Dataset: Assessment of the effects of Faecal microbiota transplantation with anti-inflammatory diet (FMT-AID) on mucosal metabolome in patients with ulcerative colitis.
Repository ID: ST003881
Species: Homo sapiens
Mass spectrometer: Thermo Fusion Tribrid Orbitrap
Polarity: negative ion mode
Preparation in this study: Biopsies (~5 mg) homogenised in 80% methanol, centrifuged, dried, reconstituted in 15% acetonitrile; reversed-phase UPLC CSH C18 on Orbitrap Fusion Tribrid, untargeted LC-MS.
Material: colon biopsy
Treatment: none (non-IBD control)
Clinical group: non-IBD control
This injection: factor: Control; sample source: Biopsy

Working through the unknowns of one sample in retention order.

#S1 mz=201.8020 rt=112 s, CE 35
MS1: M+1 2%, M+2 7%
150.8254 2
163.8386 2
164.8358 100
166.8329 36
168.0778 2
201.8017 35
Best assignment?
Likely inorganic or metal-containing ion. (p = 0.80)

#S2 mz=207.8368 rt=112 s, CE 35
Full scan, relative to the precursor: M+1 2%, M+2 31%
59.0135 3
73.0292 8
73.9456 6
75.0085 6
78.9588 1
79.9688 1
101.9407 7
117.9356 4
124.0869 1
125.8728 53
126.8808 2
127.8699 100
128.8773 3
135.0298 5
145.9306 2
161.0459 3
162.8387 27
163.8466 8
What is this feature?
Likely inorganic or metal-containing ion. (p = 0.80)

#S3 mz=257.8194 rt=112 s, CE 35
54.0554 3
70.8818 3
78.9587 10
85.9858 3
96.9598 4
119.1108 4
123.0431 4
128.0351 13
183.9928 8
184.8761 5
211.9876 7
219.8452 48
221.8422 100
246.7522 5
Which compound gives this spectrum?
Likely inorganic or metal-containing ion. (p = 0.80)

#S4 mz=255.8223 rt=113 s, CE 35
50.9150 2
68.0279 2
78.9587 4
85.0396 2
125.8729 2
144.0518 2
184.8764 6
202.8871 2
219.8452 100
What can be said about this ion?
Likely inorganic or metal-containing ion. (p = 0.80)

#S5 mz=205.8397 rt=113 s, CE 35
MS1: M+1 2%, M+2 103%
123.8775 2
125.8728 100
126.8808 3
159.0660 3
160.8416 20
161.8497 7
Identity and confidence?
Likely inorganic or metal-containing ion. (p = 0.80)

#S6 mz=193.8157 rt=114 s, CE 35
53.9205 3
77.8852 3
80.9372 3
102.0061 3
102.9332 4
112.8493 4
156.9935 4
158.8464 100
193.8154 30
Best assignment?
Likely inorganic or metal-containing ion. (p = 0.65)

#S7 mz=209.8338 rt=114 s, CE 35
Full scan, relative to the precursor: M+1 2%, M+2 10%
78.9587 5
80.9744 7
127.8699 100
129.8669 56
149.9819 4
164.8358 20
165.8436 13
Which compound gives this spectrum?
Likely inorganic or metal-containing ion. (p = 0.80)

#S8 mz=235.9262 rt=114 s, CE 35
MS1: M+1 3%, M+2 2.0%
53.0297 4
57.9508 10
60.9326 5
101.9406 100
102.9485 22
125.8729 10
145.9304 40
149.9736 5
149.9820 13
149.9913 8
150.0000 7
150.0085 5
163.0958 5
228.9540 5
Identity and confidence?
Likely inorganic or metal-containing ion. (p = 0.80)

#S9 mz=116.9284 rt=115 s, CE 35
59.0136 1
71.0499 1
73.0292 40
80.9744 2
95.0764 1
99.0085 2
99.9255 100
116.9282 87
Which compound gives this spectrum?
Likely inorganic or metal-containing ion. This scan alone may not settle the call. (p = 0.78)

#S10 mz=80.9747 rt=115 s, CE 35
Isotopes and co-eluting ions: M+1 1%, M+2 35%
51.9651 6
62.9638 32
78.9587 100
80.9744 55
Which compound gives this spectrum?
The ion is H2O3P-. Possibly formed in the source.

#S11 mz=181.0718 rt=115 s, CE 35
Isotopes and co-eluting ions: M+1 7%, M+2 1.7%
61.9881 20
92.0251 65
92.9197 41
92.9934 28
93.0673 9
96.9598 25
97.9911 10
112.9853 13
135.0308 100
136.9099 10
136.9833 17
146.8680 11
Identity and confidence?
Best ion formula, uncertain: C6H13O6-. The call may need more than this one scan. Some main peaks are unassigned, so the spectrum may be mixed.

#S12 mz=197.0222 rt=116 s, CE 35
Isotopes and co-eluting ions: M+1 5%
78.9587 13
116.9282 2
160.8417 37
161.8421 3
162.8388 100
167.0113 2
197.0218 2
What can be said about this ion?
Likely inorganic or metal-containing ion. (p = 0.80)

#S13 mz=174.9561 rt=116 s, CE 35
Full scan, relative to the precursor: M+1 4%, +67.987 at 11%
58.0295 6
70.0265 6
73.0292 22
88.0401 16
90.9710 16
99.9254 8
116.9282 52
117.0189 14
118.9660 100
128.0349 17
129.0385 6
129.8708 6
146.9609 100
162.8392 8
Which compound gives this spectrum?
Likely inorganic or metal-containing ion. (p = 0.80)

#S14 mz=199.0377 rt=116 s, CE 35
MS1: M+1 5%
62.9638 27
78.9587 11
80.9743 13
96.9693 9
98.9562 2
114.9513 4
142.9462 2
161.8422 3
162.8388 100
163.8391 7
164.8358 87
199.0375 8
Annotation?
Likely formula C5H13O6P ([M-H]-, ion C5H12O6P-). Some main peaks are unassigned, so the spectrum may be mixed.

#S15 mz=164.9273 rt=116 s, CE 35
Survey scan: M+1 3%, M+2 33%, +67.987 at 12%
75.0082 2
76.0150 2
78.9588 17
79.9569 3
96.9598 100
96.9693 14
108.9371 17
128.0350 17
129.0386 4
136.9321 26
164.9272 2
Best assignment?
Likely inorganic or metal-containing ion. (p = 0.80)

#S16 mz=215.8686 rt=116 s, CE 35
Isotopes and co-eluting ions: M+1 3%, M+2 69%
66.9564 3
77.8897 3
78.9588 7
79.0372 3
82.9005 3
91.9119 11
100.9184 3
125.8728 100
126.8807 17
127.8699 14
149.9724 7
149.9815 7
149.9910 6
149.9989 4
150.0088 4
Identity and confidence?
Likely inorganic or metal-containing ion. (p = 0.80)
